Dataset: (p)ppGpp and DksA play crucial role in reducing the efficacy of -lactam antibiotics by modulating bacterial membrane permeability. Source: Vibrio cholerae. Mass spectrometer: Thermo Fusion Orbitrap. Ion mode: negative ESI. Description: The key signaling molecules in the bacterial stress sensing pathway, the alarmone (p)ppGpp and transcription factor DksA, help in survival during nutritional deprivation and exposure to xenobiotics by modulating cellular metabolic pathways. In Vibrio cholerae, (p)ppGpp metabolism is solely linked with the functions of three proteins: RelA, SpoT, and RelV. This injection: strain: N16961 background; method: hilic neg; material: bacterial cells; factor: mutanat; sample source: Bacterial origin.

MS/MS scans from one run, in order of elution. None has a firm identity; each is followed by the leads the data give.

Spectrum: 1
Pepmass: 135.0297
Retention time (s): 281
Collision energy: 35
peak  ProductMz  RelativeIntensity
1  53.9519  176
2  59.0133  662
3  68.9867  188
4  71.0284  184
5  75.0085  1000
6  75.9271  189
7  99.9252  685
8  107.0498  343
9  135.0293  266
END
The ion is C4H7O5-. The spectrum may be mixed.

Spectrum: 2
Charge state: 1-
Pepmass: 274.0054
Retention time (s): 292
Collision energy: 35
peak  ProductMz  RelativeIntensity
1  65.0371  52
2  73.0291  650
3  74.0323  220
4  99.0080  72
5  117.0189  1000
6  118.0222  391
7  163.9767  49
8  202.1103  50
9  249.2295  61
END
Formula: undetermined. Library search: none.

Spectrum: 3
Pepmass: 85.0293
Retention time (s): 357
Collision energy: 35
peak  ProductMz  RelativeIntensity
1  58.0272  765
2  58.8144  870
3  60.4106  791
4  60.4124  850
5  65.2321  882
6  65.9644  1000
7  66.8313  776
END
Ion formula probably C4H5O2-. May be an in-source fragment. Much of the strong signal is not assigned to this ion.

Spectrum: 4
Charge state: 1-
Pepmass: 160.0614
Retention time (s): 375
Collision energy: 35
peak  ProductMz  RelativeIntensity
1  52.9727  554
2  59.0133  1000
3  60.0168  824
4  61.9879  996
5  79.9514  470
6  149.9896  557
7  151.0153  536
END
Ion formula probably C6H10NO4-. Much of the strong signal is not assigned to this ion.

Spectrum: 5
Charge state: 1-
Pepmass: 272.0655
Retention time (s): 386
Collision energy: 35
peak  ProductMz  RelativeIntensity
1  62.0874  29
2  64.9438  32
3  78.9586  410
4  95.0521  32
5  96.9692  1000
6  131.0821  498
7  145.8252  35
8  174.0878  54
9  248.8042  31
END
Candidate ion formulas, none certain: C6H15N3O7P-, score 0.27. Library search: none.

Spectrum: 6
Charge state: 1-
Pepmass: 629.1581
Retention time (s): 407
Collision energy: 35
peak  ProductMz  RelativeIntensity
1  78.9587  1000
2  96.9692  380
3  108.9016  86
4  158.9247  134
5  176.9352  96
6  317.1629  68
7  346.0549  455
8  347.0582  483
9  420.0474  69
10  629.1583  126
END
C19H32N7O13P2-; most likely C19H33N7O13P2 as [M-H]-. No structure assigned. What was isolated is the M+1 isotope of that ion.

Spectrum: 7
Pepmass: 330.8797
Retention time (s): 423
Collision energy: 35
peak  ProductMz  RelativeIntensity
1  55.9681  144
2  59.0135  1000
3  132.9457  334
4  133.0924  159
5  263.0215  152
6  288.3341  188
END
Likely inorganic or metal-containing ion. This scan alone may not settle the call.

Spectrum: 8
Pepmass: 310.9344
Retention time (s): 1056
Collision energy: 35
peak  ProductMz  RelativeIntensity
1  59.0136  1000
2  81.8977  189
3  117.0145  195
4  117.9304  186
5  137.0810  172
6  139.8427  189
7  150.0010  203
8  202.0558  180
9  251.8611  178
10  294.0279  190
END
Precursor loses C3H9N to 251.8611. Formula: undetermined. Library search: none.

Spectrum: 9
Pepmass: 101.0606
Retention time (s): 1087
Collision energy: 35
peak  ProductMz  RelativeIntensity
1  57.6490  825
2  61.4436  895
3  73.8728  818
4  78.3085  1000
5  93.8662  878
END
Ion formula probably C5H9O2-. May be an in-source fragment. Much of the strong signal is not assigned to this ion. The spectrum may be mixed.

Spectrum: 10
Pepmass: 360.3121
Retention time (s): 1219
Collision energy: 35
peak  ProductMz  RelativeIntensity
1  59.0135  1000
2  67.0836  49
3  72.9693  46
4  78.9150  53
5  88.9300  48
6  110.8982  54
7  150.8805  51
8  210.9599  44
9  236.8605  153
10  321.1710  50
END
Candidate ion formulas, none certain: C20H42NO4-, score 0.43. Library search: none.

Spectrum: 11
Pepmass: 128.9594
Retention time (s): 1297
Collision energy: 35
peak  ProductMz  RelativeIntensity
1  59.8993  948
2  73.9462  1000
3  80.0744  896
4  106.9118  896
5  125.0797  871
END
Likely inorganic or metal-containing ion. The spectrum may be mixed.

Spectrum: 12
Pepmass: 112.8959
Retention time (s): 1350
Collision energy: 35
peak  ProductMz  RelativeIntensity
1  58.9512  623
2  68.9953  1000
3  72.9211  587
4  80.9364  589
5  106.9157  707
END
Likely inorganic or metal-containing ion. The spectrum may be mixed.
